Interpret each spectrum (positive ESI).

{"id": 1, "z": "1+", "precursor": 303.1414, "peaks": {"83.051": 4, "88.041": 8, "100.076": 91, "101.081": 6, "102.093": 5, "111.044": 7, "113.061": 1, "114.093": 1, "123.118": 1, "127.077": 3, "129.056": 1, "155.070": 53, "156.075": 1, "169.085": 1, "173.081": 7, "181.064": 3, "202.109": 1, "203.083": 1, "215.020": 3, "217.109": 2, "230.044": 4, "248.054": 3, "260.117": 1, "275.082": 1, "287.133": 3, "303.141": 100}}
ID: The ion is C12H24NaO7+. Another ion of the same compound would help confirm this. RT 2.3 min.

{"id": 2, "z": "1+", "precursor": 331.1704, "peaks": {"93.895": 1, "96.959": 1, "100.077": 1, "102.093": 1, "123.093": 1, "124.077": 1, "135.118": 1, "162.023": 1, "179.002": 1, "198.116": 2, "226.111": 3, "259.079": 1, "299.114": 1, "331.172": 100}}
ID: Tentative composition C14H28NaO7+. Another ion of the same compound would help confirm this. RT 2.3 min.

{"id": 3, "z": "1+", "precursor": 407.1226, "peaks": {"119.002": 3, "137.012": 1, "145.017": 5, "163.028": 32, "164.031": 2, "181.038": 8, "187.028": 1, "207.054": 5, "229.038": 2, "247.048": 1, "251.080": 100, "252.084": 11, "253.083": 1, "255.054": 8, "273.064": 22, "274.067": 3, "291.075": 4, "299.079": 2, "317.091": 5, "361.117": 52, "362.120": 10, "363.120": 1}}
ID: Reads as metal adduct ion. (p = 0.69). RT 2.4 min.

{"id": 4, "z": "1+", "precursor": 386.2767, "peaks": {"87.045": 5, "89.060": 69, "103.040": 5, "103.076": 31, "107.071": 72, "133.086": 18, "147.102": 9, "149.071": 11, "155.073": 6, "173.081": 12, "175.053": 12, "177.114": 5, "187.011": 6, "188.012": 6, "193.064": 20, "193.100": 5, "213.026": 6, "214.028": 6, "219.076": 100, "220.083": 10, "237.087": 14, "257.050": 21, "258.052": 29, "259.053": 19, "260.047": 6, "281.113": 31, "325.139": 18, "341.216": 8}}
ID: Tentative composition C17H40NO8+. Some main peaks are unassigned, so the spectrum may be mixed. RT 2.4 min.

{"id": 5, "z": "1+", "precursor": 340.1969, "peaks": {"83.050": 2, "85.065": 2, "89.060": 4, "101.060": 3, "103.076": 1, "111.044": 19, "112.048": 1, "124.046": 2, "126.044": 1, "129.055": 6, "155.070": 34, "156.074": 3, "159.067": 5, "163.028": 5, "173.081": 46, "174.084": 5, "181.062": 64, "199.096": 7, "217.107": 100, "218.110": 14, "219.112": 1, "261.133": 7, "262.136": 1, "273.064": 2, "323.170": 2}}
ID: Likely formula C14H26O8 ([M+NH4]+, ion C14H30NO8+). Some main peaks are unassigned, so the spectrum may be mixed. RT 2.4 min.

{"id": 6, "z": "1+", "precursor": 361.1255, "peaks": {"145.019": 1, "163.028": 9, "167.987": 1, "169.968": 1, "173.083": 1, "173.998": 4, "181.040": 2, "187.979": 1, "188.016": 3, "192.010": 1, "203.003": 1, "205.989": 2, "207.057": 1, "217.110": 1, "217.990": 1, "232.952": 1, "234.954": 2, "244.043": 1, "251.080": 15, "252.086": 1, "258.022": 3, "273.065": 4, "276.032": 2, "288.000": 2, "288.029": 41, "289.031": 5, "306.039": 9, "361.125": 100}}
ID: The ion is C14H26KO8+. Another ion of the same compound would help confirm this. RT 2.4 min.

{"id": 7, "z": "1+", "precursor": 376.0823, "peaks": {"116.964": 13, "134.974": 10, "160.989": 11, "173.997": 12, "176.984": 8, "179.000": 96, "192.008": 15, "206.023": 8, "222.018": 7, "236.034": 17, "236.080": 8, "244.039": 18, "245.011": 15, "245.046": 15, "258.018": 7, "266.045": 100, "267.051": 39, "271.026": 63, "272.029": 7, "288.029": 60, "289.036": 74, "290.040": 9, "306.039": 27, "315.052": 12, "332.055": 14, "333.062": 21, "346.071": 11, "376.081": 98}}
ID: Neutral losses: CH2O to 346.071, C5H8O4 to 244.039. Candidate ion formulas, none certain: C16H19NNaO6S+, score 0.13. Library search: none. RT 2.4 min.

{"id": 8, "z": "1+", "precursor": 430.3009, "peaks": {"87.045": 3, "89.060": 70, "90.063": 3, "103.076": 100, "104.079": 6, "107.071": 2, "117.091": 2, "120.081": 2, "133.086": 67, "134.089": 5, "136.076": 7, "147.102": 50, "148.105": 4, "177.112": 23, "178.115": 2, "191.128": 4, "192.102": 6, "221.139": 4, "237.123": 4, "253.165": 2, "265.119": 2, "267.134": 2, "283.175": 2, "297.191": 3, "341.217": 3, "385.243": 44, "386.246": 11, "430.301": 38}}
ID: Neutral losses: C2H7N to 385.243. Small ions: 89.060 C4H9O2+. Possible markers: 89.060 (polyethylene glycol unit). No formula scored well. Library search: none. RT 2.4 min.

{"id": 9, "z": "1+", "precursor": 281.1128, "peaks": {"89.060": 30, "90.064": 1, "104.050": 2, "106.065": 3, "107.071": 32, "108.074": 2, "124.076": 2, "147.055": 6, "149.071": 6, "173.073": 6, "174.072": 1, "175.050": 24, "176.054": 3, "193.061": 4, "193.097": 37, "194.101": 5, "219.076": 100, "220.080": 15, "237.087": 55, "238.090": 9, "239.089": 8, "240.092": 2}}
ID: Small ions: 107.071 C4H11O3+, 89.060 C4H9O2+. Possible markers: 89.060 (polyethylene glycol unit). Candidate ion formulas, none certain: C13H17N2O5+, score 0.45. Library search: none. RT 2.4 min.

{"id": 10, "z": "1+", "precursor": 254.2114, "peaks": {"83.086": [14, "C6H11+"], "84.089": 1, "90.055": [55, "C3H8NO2+"], "91.059": 2, "123.092": 1, "149.071": 3, "172.133": [100, "C9H18NO2+"], "173.137": 12, "219.112": 1, "238.099": 9, "254.211": [40, "precursor"]}}
ID: Tentative composition C15H28NO2+. (p = 0.55). RT 2.4 min.

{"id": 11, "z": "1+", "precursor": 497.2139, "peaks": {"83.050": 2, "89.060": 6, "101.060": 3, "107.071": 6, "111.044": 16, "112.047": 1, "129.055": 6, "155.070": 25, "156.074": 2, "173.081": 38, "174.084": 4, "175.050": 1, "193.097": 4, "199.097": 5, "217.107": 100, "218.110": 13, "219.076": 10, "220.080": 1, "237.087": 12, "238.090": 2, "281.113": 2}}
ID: Likely magnesium adduct ion: MgC17H37N4O9S+. A better scan would help confirm this. (p = 0.80). RT 2.4 min.

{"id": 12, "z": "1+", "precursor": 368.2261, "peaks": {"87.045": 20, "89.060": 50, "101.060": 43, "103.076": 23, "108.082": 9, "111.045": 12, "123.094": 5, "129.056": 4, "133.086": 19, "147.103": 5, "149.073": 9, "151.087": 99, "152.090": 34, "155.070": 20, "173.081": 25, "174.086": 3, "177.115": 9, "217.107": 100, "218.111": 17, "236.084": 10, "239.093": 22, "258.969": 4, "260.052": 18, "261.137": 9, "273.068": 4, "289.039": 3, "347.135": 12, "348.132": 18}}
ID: Small ions: 111.045 C6H7O2+, 108.082 C7H10N+, 89.060 C4H9O2+, 87.045 C4H7O2+. Possible markers: 89.060 (polyethylene glycol unit). No formula scored well. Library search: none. RT 2.4 min.

{"id": 13, "z": "1+", "precursor": 267.1691, "peaks": {"83.086": [32, "C6H11+"], "84.089": 3, "106.065": 2, "121.076": [8, "C7H9N2+"], "123.092": [5, "C7H11N2+"], "124.076": 4, "149.071": [28, "C8H9N2O+"], "150.075": 3, "167.081": [100, "C8H11N2O2+"], "168.085": 10, "179.081": 1, "193.097": [6, "C10H13N2O2+"], "249.159": 2}}
ID: Tentative composition C14H23N2O3+. (p = 0.86). RT 2.4 min.

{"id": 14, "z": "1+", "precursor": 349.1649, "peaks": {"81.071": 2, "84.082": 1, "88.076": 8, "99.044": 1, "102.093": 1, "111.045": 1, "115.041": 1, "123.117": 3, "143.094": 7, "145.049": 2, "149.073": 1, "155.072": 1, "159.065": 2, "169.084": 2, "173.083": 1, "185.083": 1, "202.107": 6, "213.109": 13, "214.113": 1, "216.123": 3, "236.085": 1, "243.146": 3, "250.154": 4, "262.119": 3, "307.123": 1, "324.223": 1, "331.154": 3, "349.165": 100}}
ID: Neutral losses: H2O to 331.154. Small ions: 123.117 C9H15+, 111.045 C6H7O2+, 102.093 C5H12NO+, 88.076 C4H10NO+, 84.082 C5H10N+, 81.071 C6H9+. No formula scored well. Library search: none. RT 2.5 min.

{"id": 15, "z": "1+", "precursor": 226.2165, "peaks": {"83.086": [6, "C6H11+"], "90.948": 2, "116.058": 4, "116.964": 2, "126.128": [5, "C8H16N+"], "132.958": 1, "134.974": 2, "138.052": 2, "144.138": [35, "C8H18NO+"], "145.142": 3, "149.081": 1, "151.060": 2, "154.979": 1, "155.070": 1, "171.010": 2, "171.076": 1, "172.989": 1, "173.082": 1, "184.084": 2, "184.989": 3, "187.081": 1, "201.021": 5, "203.000": 2, "206.079": 7, "206.097": 1, "213.061": 1, "213.096": 1, "226.216": [100, "precursor"]}}
ID: Likely formula C14H27NO ([M+H]+, ion C14H28NO+). (p = 0.90). RT 2.5 min.
Chance of each structure for C14H27NO [M+H]+: 2-(dicyclohexylamino)ethanol, OCCN(C1CCCCC1)C1CCCCC1 (0.27) | N-cyclohexyloctanamide, CCCCCCCC(=O)NC1CCCCC1 (0.05) | none of these (0.68)

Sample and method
Sample origin: Homo sapiens
MS platform: Q Exactive
Study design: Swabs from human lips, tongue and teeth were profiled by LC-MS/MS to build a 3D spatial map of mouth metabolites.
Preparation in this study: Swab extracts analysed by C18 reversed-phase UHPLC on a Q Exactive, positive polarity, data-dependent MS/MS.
Material: mouth swab
Method: C18 RP-UHPLC, Q Exactive, positive mode
Title: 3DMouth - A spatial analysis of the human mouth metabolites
